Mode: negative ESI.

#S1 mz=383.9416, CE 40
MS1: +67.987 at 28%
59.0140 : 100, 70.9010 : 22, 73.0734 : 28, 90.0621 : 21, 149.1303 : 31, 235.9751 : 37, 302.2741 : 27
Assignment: Formula: undetermined. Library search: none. It comes off at 417 s.

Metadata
Sample origin: Mus musculus
Mass spectrometer: Thermo Q Exactive HF hybrid Orbitrap
Study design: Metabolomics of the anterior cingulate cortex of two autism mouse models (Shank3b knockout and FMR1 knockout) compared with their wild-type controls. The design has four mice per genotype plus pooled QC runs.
This injection: material: anterior cingulate cortex; genotype: Shank3b knockout; treatment: KO; chromatography: Reversed phase; Thermo Hypersil GOLD aQ (100 x 2.1mm,1.9um); sample source: Anterior Cingulate Cortex
Title: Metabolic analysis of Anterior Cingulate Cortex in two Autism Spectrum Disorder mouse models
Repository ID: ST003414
